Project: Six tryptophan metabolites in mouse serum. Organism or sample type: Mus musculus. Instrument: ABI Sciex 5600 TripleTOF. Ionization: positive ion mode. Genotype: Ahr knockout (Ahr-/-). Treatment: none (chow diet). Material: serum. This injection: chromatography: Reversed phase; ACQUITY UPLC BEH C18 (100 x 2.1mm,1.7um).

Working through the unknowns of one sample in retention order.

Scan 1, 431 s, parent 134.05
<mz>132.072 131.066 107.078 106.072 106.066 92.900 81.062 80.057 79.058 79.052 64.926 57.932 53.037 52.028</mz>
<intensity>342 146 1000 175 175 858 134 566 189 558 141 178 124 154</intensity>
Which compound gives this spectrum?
Reads as inorganic or metal-containing ion. This scan alone may not settle the call. Estimated probability 0.78.

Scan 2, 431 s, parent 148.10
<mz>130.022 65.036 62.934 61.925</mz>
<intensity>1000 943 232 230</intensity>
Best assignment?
Reads as inorganic or metal-containing ion. This scan alone may not settle the call. Estimated probability 0.78.

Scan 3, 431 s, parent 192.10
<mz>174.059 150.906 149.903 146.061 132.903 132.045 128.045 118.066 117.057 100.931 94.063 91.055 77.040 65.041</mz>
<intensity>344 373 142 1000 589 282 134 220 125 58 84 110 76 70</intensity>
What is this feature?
Reads as inorganic or metal-containing ion. This scan alone may not settle the call. Estimated probability 0.78.

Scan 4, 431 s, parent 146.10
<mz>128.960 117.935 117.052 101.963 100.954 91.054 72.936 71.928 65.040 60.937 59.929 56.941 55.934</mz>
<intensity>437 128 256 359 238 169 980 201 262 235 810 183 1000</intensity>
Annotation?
Reads as inorganic or metal-containing ion. Estimated probability 0.80.

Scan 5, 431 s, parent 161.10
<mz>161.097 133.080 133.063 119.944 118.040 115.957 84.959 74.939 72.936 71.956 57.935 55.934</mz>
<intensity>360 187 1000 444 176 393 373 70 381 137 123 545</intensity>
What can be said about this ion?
Reads as inorganic or metal-containing ion. This scan alone may not settle the call. Estimated probability 0.78.

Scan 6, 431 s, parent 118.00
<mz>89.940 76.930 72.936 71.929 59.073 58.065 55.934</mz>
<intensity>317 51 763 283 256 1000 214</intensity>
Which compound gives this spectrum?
Reads as inorganic or metal-containing ion. Estimated probability 0.80.

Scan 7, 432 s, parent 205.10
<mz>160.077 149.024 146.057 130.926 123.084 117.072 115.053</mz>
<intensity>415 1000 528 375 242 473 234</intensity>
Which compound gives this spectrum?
Reads as inorganic or metal-containing ion. This scan alone may not settle the call. Estimated probability 0.78. The spectrum may be mixed.

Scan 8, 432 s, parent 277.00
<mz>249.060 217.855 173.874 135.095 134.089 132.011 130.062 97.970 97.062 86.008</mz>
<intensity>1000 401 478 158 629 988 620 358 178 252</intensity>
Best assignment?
Reads as inorganic or metal-containing ion. This scan alone may not settle the call. Estimated probability 0.78.

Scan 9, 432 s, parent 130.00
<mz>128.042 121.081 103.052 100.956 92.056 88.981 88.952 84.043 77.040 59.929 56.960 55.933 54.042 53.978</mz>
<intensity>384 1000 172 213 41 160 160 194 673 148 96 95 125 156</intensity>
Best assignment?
Reads as inorganic or metal-containing ion. This scan alone may not settle the call. Estimated probability 0.78.

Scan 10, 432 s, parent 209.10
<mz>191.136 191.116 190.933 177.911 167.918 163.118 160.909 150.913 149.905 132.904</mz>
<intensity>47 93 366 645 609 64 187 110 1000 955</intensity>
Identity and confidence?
Reads as inorganic or metal-containing ion. Estimated probability 0.80.

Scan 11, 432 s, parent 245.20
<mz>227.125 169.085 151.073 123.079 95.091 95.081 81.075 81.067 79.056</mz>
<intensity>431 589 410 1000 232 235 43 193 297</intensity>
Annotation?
Reads as inorganic or metal-containing ion. This scan alone may not settle the call. Estimated probability 0.78.

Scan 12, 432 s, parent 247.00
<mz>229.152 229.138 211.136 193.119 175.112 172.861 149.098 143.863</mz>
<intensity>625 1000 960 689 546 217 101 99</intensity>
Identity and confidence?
Reads as inorganic or metal-containing ion. This scan alone may not settle the call. Estimated probability 0.78.

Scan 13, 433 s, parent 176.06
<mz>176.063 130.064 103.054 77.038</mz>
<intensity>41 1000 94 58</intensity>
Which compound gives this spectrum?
Reads as inorganic or metal-containing ion. This scan alone may not settle the call. Estimated probability 0.78.

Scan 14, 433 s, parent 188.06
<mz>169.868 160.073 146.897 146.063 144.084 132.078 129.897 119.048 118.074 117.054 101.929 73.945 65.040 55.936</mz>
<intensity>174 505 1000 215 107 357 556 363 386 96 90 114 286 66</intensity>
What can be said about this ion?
Reads as inorganic or metal-containing ion. This scan alone may not settle the call. Estimated probability 0.78.

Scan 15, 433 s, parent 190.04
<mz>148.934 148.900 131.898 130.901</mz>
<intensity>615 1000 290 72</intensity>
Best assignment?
Reads as inorganic or metal-containing ion. This scan alone may not settle the call. Estimated probability 0.78.

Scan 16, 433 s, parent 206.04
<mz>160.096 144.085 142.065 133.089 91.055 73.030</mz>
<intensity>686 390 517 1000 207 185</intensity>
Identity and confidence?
Reads as inorganic or metal-containing ion. This scan alone may not settle the call. Estimated probability 0.78.

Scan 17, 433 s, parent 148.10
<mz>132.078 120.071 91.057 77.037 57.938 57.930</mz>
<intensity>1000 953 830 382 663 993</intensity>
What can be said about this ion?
Reads as inorganic or metal-containing ion. This scan alone may not settle the call. Estimated probability 0.78.

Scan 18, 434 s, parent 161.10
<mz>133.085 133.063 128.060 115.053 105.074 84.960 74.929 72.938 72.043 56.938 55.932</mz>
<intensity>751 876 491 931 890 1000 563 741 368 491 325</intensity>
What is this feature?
Reads as inorganic or metal-containing ion. This scan alone may not settle the call. Estimated probability 0.78.

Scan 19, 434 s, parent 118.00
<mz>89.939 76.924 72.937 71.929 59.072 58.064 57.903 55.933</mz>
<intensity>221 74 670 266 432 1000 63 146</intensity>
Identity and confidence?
Reads as inorganic or metal-containing ion. Estimated probability 0.80.

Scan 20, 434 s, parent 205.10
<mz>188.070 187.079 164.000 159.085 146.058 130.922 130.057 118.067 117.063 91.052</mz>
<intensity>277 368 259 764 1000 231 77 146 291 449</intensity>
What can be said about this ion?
Reads as inorganic or metal-containing ion. This scan alone may not settle the call. Estimated probability 0.78.

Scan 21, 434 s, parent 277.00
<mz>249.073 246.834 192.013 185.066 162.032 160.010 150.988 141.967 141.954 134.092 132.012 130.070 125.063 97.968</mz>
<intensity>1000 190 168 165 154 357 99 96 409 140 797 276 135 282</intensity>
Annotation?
Reads as inorganic or metal-containing ion. This scan alone may not settle the call. Estimated probability 0.78.

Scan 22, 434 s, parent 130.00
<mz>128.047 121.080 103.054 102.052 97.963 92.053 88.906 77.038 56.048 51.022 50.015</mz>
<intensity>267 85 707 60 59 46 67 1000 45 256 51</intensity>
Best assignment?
Reads as inorganic or metal-containing ion. This scan alone may not settle the call. Estimated probability 0.78.

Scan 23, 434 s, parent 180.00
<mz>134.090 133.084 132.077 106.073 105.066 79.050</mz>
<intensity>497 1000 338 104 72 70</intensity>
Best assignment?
Reads as inorganic or metal-containing ion. This scan alone may not settle the call. Estimated probability 0.78.

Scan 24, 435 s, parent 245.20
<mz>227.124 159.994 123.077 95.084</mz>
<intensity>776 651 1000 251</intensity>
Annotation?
Reads as inorganic or metal-containing ion. This scan alone may not settle the call. Estimated probability 0.78.

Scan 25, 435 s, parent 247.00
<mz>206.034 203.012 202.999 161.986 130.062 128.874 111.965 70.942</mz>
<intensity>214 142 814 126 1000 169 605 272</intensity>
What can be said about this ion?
Reads as inorganic or metal-containing ion. This scan alone may not settle the call. Estimated probability 0.78.

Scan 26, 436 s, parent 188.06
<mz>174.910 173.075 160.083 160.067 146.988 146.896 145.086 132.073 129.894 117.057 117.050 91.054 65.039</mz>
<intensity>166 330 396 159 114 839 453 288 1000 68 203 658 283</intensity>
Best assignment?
Reads as inorganic or metal-containing ion. This scan alone may not settle the call. Estimated probability 0.78.

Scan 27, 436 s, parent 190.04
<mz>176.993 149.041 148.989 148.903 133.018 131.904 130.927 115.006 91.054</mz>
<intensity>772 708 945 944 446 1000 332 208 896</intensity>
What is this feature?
Reads as inorganic or metal-containing ion. This scan alone may not settle the call. Estimated probability 0.78.

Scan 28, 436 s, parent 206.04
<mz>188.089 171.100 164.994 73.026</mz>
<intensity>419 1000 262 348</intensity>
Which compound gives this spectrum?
Reads as inorganic or metal-containing ion. This scan alone may not settle the call. Estimated probability 0.78.

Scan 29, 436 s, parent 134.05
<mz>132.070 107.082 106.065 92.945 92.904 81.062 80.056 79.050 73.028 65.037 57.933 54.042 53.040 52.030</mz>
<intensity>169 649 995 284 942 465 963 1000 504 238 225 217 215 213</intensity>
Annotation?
Reads as inorganic or metal-containing ion. This scan alone may not settle the call. Estimated probability 0.78.
